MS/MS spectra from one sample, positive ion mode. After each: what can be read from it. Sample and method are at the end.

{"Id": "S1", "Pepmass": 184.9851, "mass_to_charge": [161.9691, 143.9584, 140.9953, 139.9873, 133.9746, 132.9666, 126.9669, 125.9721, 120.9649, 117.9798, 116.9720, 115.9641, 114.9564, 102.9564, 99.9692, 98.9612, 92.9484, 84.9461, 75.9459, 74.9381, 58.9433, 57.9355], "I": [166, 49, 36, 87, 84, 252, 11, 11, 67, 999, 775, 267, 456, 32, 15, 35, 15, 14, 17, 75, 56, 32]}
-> Likely inorganic or metal-containing ion. Observed at 6.4 min.

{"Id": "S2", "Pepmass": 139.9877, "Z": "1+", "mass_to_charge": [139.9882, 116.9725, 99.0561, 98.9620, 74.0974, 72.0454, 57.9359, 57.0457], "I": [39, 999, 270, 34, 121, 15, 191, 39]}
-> Likely inorganic or metal-containing ion. A better scan would help confirm this. Observed at 6.4 min.

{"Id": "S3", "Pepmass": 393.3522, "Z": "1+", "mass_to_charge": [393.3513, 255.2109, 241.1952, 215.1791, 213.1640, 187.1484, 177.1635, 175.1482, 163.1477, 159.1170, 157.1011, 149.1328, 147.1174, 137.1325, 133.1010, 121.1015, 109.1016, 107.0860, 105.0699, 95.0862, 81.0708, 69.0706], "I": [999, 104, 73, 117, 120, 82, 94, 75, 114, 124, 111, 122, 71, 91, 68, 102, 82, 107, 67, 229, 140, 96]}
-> Ion formula probably C29H45+. Observed at 6.5 min.
Peak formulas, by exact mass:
- 69.0706 = C5H9+
- 81.0708 = C6H9+
- 95.0862 = C7H11+
- 105.0699 = C8H9+
- 107.0860 = C8H11+
- 109.1016 = C8H13+
- 137.1325 = C10H17+
- 149.1328 = C11H17+
- 157.1011 = C12H13+
- 159.1170 = C12H15+
- 163.1477 = C12H19+
- 175.1482 = C13H19+
- 177.1635 = C13H21+
- 187.1484 = C14H19+
- 213.1640 = C16H21+ loss of C13H24
- 215.1791 = C16H23+ loss of C13H22
- 241.1952 = C18H25+ loss of C11H20
- 255.2109 = C19H27+ loss of C10H18
- 393.3513 = precursor

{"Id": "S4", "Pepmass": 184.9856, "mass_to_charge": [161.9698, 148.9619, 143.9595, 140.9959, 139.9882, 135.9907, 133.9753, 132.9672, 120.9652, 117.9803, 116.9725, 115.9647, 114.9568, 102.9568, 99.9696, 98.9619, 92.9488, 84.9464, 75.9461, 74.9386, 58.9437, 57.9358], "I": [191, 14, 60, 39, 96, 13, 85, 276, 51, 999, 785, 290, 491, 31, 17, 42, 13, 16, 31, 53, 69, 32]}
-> Likely inorganic or metal-containing ion. Observed at 6.5 min.

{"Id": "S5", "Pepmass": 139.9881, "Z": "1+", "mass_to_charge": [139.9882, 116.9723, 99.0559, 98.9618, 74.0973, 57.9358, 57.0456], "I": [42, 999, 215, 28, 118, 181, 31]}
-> Likely inorganic or metal-containing ion. A better scan would help confirm this. Observed at 6.5 min.

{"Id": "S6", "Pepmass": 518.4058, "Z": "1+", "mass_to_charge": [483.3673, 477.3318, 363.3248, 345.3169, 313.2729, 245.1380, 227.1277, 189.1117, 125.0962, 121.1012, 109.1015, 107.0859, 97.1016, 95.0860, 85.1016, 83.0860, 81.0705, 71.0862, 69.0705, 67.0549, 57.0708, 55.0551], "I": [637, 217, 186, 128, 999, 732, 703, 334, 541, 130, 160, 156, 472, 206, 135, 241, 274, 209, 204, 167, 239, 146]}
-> Ion formula probably C28H56NO7+. Observed at 6.5 min.
Peak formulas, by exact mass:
- 55.0551 = C4H7+
- 57.0708 = C4H9+
- 67.0549 = C5H7+
- 69.0705 = C5H9+
- 71.0862 = C5H11+
- 81.0705 = C6H9+
- 83.0860 = C6H11+
- 85.1016 = C6H13+
- 95.0860 = C7H11+
- 97.1016 = C7H13+
- 107.0859 = C8H11+
- 109.1015 = C8H13+
- 125.0962 = C8H13O+
- 189.1117 = C9H17O4+
- 227.1277 = C12H19O4+
- 245.1380 = C12H21O5+
- 313.2729 = C19H37O3+
- 483.3673 = C28H51O6+ loss of H2O + NH3

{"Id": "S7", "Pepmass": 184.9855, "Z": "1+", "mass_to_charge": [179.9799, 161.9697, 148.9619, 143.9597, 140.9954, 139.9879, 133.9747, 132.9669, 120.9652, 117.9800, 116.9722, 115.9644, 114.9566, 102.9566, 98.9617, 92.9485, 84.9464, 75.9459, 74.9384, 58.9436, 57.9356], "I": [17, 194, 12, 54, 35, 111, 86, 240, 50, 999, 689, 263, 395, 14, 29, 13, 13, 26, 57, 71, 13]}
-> Likely inorganic or metal-containing ion. Observed at 6.5 min.

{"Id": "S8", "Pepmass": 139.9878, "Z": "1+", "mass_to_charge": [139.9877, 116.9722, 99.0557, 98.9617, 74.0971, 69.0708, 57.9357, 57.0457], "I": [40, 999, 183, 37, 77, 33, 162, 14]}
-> Likely inorganic or metal-containing ion. A better scan would help confirm this. Observed at 6.5 min.

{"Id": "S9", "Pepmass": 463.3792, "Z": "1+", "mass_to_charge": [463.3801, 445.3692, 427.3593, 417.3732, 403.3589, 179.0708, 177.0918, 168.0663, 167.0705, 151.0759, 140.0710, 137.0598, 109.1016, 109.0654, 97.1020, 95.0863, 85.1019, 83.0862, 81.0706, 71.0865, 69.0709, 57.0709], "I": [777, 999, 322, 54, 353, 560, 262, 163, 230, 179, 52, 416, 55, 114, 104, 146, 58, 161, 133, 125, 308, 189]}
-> C29H51O4+; most likely C29H50O4 as [M+H]+. No structure assigned. Observed at 6.5 min.
Candidates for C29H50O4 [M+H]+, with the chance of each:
- CC1=C(C)C(=O)C2(CCC(C)(O)CCCC(C)CCCC(C)CCCC(C)C)OC2(C)C1=O: 12%
- Alpha-Tocospiro A, CC(=O)C1(O)C(C)=C(C)C(=O)C12CCC(C)(CCCC(C)CCCC(C)CCCC(C)C)O2: 8%
- CC1=C(CCC(C)(O)CCCC(C)CCCC(C)CCCC(C)C)C(=O)C2(C)OC2(C)C1=O: 8%
- CC(=O)C12OC(C)(CCCC(C)CCCC(C)CCCC(C)C)CCC1(O)C(=O)C(C)=C2C: 6%
- CC1=C(C)C(=O)C2(CCC(C)(CCCC(C)CCCC(C)CCCC(C)C)O2)C(C)(O)C1=O: 4%
- not listed: 62%
Peak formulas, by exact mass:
- 57.0709 = C4H9+
- 69.0709 = C5H9+
- 71.0865 = C5H11+
- 81.0706 = C6H9+
- 83.0862 = C6H11+
- 85.1019 = C6H13+
- 95.0863 = C7H11+
- 97.1020 = C7H13+
- 109.0654 = C7H9O+
- 109.1016 = C8H13+
- 137.0598 = C8H9O2+
- 151.0759 = C9H11O2+
- 167.0705 = C9H11O3+
- 177.0918 = C11H13O2+
- 179.0708 = C10H11O3+
- 403.3589 = C27H47O2+ loss of C2H4O2
- 417.3732 = C28H49O2+ loss of CH2O2
- 427.3593 = C29H47O2+ loss of 2 H2O
- 445.3692 = C29H49O3+ loss of H2O
- 463.3801 = precursor

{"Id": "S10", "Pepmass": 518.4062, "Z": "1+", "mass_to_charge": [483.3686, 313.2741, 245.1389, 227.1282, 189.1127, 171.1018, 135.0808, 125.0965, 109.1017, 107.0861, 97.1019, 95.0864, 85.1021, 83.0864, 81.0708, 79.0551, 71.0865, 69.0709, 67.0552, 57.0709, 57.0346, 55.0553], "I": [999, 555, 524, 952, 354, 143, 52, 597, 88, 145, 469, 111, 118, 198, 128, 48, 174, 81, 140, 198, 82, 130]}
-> Ion formula probably C28H56NO7+. Observed at 6.5 min.
Peak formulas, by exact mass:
- 55.0553 = C4H7+
- 57.0346 = C3H5O+
- 57.0709 = C4H9+
- 67.0552 = C5H7+
- 69.0709 = C5H9+
- 71.0865 = C5H11+
- 79.0551 = C6H7+
- 81.0708 = C6H9+
- 83.0864 = C6H11+
- 85.1021 = C6H13+
- 95.0864 = C7H11+
- 97.1019 = C7H13+
- 107.0861 = C8H11+
- 109.1017 = C8H13+
- 125.0965 = C8H13O+
- 135.0808 = C9H11O+
- 171.1018 = C9H15O3+
- 189.1127 = C9H17O4+
- 227.1282 = C12H19O4+
- 245.1389 = C12H21O5+
- 313.2741 = C19H37O3+
- 483.3686 = C28H51O6+ loss of H2O + NH3

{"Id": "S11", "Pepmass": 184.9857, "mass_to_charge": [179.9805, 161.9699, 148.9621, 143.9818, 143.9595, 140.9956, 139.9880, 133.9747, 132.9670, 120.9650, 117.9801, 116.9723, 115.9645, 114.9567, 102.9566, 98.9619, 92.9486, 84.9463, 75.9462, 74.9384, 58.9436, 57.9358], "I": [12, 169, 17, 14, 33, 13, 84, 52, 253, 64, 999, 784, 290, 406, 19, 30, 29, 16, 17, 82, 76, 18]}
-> Likely inorganic or metal-containing ion. Observed at 6.6 min.

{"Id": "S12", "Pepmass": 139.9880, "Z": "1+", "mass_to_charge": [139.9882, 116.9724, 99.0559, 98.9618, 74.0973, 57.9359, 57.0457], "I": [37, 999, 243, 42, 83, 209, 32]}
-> Unknown. Observed at 6.6 min.

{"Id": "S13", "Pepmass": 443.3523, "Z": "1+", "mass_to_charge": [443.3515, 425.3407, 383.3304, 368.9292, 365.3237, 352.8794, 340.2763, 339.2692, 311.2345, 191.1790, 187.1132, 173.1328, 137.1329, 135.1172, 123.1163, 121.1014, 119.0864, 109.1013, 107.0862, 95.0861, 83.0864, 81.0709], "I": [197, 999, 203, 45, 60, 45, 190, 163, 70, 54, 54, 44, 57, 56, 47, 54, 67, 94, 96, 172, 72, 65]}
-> Ion formula probably C29H47O3+. Likely class: Steroids and steroid derivatives. A better scan would help confirm this. Observed at 6.6 min.
Peak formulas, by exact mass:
- 81.0709 = C6H9+
- 83.0864 = C6H11+
- 95.0861 = C7H11+
- 107.0862 = C8H11+
- 109.1013 = C8H13+
- 119.0864 = C9H11+
- 123.1163 = C9H15+
- 137.1329 = C10H17+
- 173.1328 = C13H17+
- 187.1132 = C13H15O+
- 191.1790 = C14H23+
- 339.2692 = C24H35O+ loss of C5H12O2
- 340.2763 = C24H36O+•
- 365.3237 = C27H41+ loss of C2H6O3
- 383.3304 = C27H43O+ loss of C2H4O2
- 425.3407 = C29H45O2+ loss of H2O
- 443.3515 = precursor

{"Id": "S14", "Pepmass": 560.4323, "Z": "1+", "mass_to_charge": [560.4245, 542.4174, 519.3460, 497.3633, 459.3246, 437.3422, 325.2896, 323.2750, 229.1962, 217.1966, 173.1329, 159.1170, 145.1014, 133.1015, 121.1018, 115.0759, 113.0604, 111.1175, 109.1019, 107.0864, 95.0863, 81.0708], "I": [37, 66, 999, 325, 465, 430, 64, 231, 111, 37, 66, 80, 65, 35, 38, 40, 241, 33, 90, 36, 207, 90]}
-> C34H58NO5+; most likely C34H54O5 as [M+NH4]+. No structure assigned. Much of the strong signal is not assigned to this ion. Observed at 6.6 min.

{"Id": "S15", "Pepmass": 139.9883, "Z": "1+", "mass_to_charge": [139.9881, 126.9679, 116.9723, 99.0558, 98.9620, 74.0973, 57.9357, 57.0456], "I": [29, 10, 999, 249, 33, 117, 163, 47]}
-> Unknown. Observed at 6.6 min.

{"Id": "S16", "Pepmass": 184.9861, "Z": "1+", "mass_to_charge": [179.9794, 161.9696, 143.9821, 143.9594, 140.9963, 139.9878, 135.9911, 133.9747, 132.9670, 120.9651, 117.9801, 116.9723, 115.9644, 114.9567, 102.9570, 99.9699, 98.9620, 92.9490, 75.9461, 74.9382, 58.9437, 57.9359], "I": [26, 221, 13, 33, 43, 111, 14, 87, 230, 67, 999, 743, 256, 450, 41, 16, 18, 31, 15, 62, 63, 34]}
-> Likely inorganic or metal-containing ion. Observed at 6.6 min.

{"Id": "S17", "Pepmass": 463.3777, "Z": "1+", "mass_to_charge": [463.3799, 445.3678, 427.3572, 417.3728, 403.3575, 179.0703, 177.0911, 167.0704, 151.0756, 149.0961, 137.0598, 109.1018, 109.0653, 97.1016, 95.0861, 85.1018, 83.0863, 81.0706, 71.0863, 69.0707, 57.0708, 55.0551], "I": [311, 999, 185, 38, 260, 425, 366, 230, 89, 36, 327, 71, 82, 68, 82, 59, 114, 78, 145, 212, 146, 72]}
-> C29H51O4+; most likely C29H50O4 as [M+H]+. No structure assigned. Observed at 6.7 min.
Candidates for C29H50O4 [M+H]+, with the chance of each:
- CC1=C(C)C(=O)C2(CCC(C)(O)CCCC(C)CCCC(C)CCCC(C)C)OC2(C)C1=O: 12%
- Alpha-Tocospiro A, CC(=O)C1(O)C(C)=C(C)C(=O)C12CCC(C)(CCCC(C)CCCC(C)CCCC(C)C)O2: 8%
- CC1=C(CCC(C)(O)CCCC(C)CCCC(C)CCCC(C)C)C(=O)C2(C)OC2(C)C1=O: 8%
- CC(=O)C12OC(C)(CCCC(C)CCCC(C)CCCC(C)C)CCC1(O)C(=O)C(C)=C2C: 6%
- CC1=C(C)C(=O)C2(CCC(C)(CCCC(C)CCCC(C)CCCC(C)C)O2)C(C)(O)C1=O: 4%
- not listed: 62%
Peak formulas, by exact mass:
- 55.0551 = C4H7+
- 57.0708 = C4H9+
- 69.0707 = C5H9+
- 71.0863 = C5H11+
- 81.0706 = C6H9+
- 83.0863 = C6H11+
- 85.1018 = C6H13+
- 95.0861 = C7H11+
- 97.1016 = C7H13+
- 109.0653 = C7H9O+
- 109.1018 = C8H13+
- 137.0598 = C8H9O2+
- 151.0756 = C9H11O2+
- 167.0704 = C9H11O3+
- 177.0911 = C11H13O2+
- 179.0703 = C10H11O3+
- 403.3575 = C27H47O2+ loss of C2H4O2
- 427.3572 = C29H47O2+ loss of 2 H2O
- 445.3678 = C29H49O3+ loss of H2O
- 463.3799 = precursor

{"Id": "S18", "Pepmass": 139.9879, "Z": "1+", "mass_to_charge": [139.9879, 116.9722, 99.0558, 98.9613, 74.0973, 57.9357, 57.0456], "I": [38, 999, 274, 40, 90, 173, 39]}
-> Not annotated. Observed at 6.7 min.

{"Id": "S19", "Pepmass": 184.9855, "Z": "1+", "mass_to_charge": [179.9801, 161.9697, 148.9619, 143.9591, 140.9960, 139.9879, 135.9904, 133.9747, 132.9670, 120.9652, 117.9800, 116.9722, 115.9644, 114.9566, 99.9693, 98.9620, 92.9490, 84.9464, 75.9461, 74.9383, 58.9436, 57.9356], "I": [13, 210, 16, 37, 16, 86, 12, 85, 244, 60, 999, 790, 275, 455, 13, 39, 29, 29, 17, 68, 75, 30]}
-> Likely inorganic or metal-containing ion. Observed at 6.7 min.

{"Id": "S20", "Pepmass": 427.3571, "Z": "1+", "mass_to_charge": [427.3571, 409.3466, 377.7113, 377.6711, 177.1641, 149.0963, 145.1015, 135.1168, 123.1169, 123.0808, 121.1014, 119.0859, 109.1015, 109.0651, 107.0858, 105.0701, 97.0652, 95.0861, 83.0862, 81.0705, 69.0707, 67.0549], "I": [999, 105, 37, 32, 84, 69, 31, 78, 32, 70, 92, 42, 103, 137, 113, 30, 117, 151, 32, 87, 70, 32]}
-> Ion formula C29H47O2+; adduct and structure open. A better scan would help confirm this. Observed at 6.7 min.
Peak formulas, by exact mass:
- 67.0549 = C5H7+
- 69.0707 = C5H9+
- 81.0705 = C6H9+
- 83.0862 = C6H11+
- 95.0861 = C7H11+
- 97.0652 = C6H9O+
- 105.0701 = C8H9+
- 107.0858 = C8H11+
- 109.0651 = C7H9O+
- 109.1015 = C8H13+
- 119.0859 = C9H11+
- 123.0808 = C8H11O+
- 123.1169 = C9H15+
- 149.0963 = C10H13O+
- 177.1641 = C13H21+
- 409.3466 = C29H45O+ loss of H2O
- 427.3571 = precursor

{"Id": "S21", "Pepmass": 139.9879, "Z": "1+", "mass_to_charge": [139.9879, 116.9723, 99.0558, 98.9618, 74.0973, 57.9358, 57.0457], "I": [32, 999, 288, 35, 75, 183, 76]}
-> Unassigned. Observed at 6.7 min.

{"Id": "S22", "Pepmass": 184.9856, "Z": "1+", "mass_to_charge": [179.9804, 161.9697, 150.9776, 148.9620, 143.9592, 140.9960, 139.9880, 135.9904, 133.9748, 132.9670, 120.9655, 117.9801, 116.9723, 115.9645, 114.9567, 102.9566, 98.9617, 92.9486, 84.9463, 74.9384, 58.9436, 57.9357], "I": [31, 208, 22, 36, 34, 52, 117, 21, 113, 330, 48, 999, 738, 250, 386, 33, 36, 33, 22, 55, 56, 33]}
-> Likely inorganic or metal-containing ion. Observed at 6.7 min.

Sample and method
Species: Cerbera manghas
MS platform: Q Exactive
Method: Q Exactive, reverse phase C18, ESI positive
Extract: ethyl acetate (100%)
Material: leaves
Data set: sdiv ecometabolomics toydataset
Keywords: ecometabolomics
Repository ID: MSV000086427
